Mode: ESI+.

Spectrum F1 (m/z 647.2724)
33-100%: 285.123 [C16H17N2O3+],303.134 [C16H19N2O4+] | 8-33%: 140.070 [C7H10NO2+],204.066 [C11H10NO3+],206.081 [C11H12NO3+],243.113 [C14H15N2O2+],301.118 [C16H17N2O4+],313.118 [C17H17N2O4+] | 0-8%: 255.112,345.145 [C18H21N2O5+],474.165 [C26H24N3O6+ (C8H15NO3 lost)],615.245,629.259
Call: Ion C34H39N4O9+, likely [M+H]+ of C34H38N4O9; structure open. A better scan would help confirm this. Confidence 0.74. Retention 293 s.
Candidates for C34H38N4O9 [M+H]+, with the chance of each: COC(=O)C1C(=O)c2c([nH]c(Cc3[nH]c(C=O)c(C)c3CCO)c2C)C1c1[nH]c(C=C2NC(=O)C(CO)=C2C)c(C)c1CCC(=O)O (in silico), p=0.11; other, p=0.89

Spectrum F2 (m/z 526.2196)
33-100%: 353.113 [C19H17N2O5+ (C8H15NO3 lost)],494.192 [C26H28N3O7+ (CH4O lost)] | 8-33%: 313.118 [C17H17N2O4+],325.118 [C18H17N2O4+],335.103 [C19H15N2O4+ (C8H17NO4 lost)],385.139 [C20H21N2O6+ (C7H11NO2 lost)] | 0-8%: 140.070 [C7H10NO2+],166.086,204.065 [C11H10NO3+],309.123 [C18H17N2O3+],331.130,355.127
Call: Tentative composition C27H32N3O8+. Confidence 0.51. Retention 294 s.

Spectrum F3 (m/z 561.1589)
33-100%: 561.157 [C25H30NaO13+ precursor] | 8-33%: 317.084 [C11H18NaO9+] | 0-8%: 170.932,327.169,335.095 [C11H20NaO10+],345.353,453.098,520.543
Call: Tentative composition C25H30NaO13+. A better scan would help confirm this. Confidence 0.82. Retention 296 s.

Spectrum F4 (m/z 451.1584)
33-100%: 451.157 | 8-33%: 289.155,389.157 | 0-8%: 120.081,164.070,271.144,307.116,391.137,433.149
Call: Composition C20H28NaO10+; not identified further. A better scan would help confirm this. Retention 297 s.

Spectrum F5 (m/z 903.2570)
33-100%: 163.039 [C9H7O3+],287.055 [C15H11O6+] | 8-33%: 309.096,336.360 | 0-8%: 71.056,85.029 [C4H5O2+],336.397,408.937 [C7H5O20+],468.132,545.671,694.287,745.782
Call: [M+H]+ of C42H46O22; a weak lead is CC1OC(OCC2OC(Oc3c(-c4ccc(O)cc4)oc4cc(OC5OC(C)C(O)C(O)C5O)cc(O)c4c3=O)C(O)C(O)C2OC(=O)C=Cc2ccc(O)c(O)c2)C(O)C(O)C1O or something close to it. Class: Flavonoids. Confidence 0.50. Retention 297 s.

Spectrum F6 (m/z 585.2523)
33-100%: 291.157 [C15H24NaO4+],585.252 [C26H42NaO13+ precursor] | 8-33%: 317.083,317.119,534.214 | 0-8%: 57.074,269.733,464.868
Call: Tentative composition C26H42NaO13+. A better scan would help confirm this. Confidence 0.72. Retention 297 s.

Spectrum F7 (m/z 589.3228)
33-100%: 121.101 [C9H13+],123.117 [C9H15+],167.107 [C10H15O2+],323.257 [C20H35O3+] | 8-33%: 81.070 [C6H9+],93.070 [C7H9+],95.086 [C7H11+],107.086 [C8H11+],109.101 [C8H13+],135.117 [C10H15+],139.112 [C9H15O+],147.117 [C11H15+],149.133 [C11H17+],159.117 [C12H15+],161.132 [C12H17+],269.226 [C20H29+],305.248 [C20H33O2+],543.207
Call: Tentative composition C29H49O12+. A better scan would help confirm this. Confidence 0.66. Retention 298 s.

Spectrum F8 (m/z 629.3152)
33-100%: 363.250 [C20H36NaO4+],585.327,611.303 [C29H48NaO12+ (H2O lost)],629.314 [C29H50NaO13+ precursor] | 8-33%: 147.045 [C9H7O2+],289.052 [C9H14NaO9+],336.360,336.397,381.262 [C20H38NaO5+],543.311,567.310 | 0-8%: 76.003,320.297
Call: Tentative composition C29H50NaO13+. Confidence 0.73. Retention 299 s.

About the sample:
Organism or sample type: Pereskia grandifolia
Acquired on: Orbitrap Fusion
Material: leaf
Setting: botanical garden, adult live plants
Project: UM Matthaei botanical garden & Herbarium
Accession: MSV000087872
